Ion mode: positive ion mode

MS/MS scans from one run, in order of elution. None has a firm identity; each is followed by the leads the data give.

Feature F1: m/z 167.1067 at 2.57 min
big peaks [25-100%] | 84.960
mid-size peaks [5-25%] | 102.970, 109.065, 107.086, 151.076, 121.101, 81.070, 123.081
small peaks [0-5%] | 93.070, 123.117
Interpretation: C10H15O2+; most likely C10H14O2 as [M+H]+. No structure assigned. Much of the strong signal is not assigned to this ion.

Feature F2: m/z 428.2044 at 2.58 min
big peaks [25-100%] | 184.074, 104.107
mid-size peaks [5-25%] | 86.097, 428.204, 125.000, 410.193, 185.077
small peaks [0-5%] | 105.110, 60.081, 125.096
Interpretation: Likely the lipid LPC 9:1;O2 (C17H34NO9P, [M+H]+).
Peak assignments: 60.081 C3H10N+; 86.097 C5H12N+; 104.107 C5H14NO+; 125.000 C2H6O4P+; 184.074 C5H15NO4P+; 410.193 C17H33NO8P+ loss of H2O; 428.204 C17H35NO9P+ precursor

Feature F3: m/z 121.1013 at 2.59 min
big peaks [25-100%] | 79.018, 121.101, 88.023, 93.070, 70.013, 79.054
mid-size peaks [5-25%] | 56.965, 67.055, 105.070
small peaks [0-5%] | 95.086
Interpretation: Composition C9H13+; not identified further. This scan alone may not settle the call. Much of the strong signal is not assigned to this ion.

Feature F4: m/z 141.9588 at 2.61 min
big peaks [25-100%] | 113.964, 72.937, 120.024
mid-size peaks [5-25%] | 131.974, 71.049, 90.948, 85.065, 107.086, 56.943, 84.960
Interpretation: Likely inorganic or metal-containing ion.

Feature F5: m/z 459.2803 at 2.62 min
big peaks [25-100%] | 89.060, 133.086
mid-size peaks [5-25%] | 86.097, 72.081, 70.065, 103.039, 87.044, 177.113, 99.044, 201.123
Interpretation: By mass alone: 133.086 C6H13O3+, 103.039 C4H7O3+, 99.044 C5H7O2+, 89.060 C4H9O2+, 87.044 C4H7O2+, 86.097 C5H12N+, 72.081 C4H10N+, 70.065 C4H8N+. Possible markers: 133.086 (polyethylene glycol unit), 89.060 (polyethylene glycol unit), 86.097 (leucine or isoleucine immonium).

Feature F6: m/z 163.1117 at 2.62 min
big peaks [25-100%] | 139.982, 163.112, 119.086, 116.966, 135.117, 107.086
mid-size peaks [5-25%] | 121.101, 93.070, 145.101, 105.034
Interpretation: Composition C11H15O+; not identified further.
Peak assignments: 93.070 C7H9+ loss of C4H6O; 105.034 C7H5O+ loss of C4H10; 107.086 C8H11+ loss of C3H4O; 119.086 C9H11+ loss of C2H4O; 121.101 C9H13+ loss of C2H2O; 135.117 C10H15+ loss of CO; 145.101 C11H13+ loss of H2O; 163.112 C11H15O+ precursor

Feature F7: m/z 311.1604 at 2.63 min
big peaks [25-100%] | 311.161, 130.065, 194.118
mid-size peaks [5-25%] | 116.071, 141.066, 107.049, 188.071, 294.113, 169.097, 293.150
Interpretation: C15H23N2O5+; most likely C15H22N2O5 as [M+H]+. No structure assigned. This scan alone may not settle the call.
Peak assignments: 107.049 C7H7O+; 116.071 C5H10NO2+; 130.065 C9H8N+; 141.066 C6H9N2O2+; 169.097 C8H13N2O2+; 194.118 C11H16NO2+; 293.150 C15H21N2O4+ loss of H2O; 311.161 C15H23N2O5+ precursor

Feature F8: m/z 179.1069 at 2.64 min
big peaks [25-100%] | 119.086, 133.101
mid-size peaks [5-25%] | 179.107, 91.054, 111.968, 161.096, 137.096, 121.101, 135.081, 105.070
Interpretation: C11H15O2+; most likely C11H14O2 as [M+H]+. No structure assigned.
Peak assignments: 91.054 C7H7+ loss of C4H8O2; 105.070 C8H9+ loss of C3H6O2; 119.086 C9H11+ loss of C2H4O2; 121.101 C9H13+ loss of C2H2O2; 133.101 C10H13+ loss of CH2O2; 135.081 C9H11O+ loss of C2H4O; 137.096 C9H13O+ loss of C2H2O; 161.096 C11H13O+ loss of H2O; 179.107 C11H15O2+ precursor
